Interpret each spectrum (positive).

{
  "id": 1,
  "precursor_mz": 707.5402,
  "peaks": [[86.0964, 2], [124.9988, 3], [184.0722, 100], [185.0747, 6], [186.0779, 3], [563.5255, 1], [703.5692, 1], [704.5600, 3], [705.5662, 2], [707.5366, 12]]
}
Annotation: Probably PC 30:0, C38H76NO8P, as [M+H]+. What was isolated is the M+1 isotope of that ion. Elutes at 11.9 min.

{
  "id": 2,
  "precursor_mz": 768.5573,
  "peaks": [[146.9806, 8], [164.0095, 8, "C4H7NO4P+"], [184.0728, 100], [625.5208, 35], [626.5224, 12], [627.5302, 16, "C41H71O4+"], [629.5406, 7], [709.5117, 9, "C41H74O7P+"], [766.5298, 18], [768.5589, 42]]
}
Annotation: Tentative composition C43H79NO8P+. Class: Glycerophospholipids. Elutes at 11.9 min.

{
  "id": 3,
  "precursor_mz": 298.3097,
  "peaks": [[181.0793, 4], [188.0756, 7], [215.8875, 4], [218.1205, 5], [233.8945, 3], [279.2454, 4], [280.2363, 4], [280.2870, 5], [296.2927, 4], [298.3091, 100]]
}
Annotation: Tentative composition C19H40NO+. Elutes at 12.2 min.

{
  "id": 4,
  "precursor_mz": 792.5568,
  "peaks": [[124.9991, 4], [184.0721, 100, "C5H15NO4P+"], [185.0750, 13], [186.0769, 5], [651.5339, 14, "C43H71O4+"], [652.5363, 8, "C39H75NO4P+"], [788.6135, 23], [789.6208, 22], [790.6233, 6], [792.5583, 13]]
}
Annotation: Composition C45H79NO8P+; not identified further. Class: Glycerophospholipids. This scan alone may not settle the call. Elutes at 12.4 min.

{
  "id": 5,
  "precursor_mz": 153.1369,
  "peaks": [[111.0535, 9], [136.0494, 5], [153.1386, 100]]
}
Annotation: Tentative composition C9H17N2+. This scan alone may not settle the call. Elutes at 12.3 min.

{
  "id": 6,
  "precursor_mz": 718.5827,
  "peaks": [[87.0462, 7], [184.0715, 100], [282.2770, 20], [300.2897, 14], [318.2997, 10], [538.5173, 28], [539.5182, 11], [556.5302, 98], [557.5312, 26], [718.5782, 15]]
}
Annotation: Losses from the precursor: C6H10O5 to 556.5302, C6H12O6 to 538.5173. Elutes at 12.4 min.

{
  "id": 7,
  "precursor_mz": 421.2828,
  "peaks": [[184.0695, 18], [223.0856, 17, "C14H11N2O+"], [251.0800, 86, "C15H11N2O2+"], [308.1506, 10], [309.1648, 13], [337.1620, 16], [339.1708, 8], [350.2009, 18], [419.2656, 14], [421.2860, 100, "C27H37N2O2+ (precursor)"]]
}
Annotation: Tentative composition C27H37N2O2+. Elutes at 12.5 min.
Ranked candidates for C27H36N2O2 [M+H]+: CCCCC(CC)CNc1ccc(NCCC(C)C)c2c1C(=O)c1ccccc1C2=O (0.21); 1-(2-ethylhexylamino)-4-(pentylamino)anthracene-9,10-dione, CCCCCNc1ccc(NCC(CC)CCCC)c2c1C(=O)c1ccccc1C2=O (0.10); other (0.69)

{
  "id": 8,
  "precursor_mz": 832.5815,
  "peaks": [[146.9796, 21, "C2H5NaO4P+"], [184.0723, 100], [647.4969, 17], [648.5001, 9, "C37H72NNaO4P+"], [649.5146, 17], [651.5364, 12], [771.4883, 13], [773.5095, 13, "C43H75NaO8P+"], [830.5667, 51], [832.5809, 57, "C46H84NNaO8P+ (precursor)"]]
}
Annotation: Tentative composition C46H84NNaO8P+. Class: Glycerophospholipids. This scan alone may not settle the call. Elutes at 11.9 min.

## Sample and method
Species: Mus musculus
Acquired on: Bruker impact HD (Q-TOF)
Study design: Untargeted metabolomics of maternal and fetal samples from mice at embryonic day 15.5 in a maternal immune stimulation (MIA) pregnancy model.
Run details: time: embryonic day 15.5
Title: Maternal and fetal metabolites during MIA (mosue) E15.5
Tags: pregnancy, microbiome, fetomaternal, E15.5
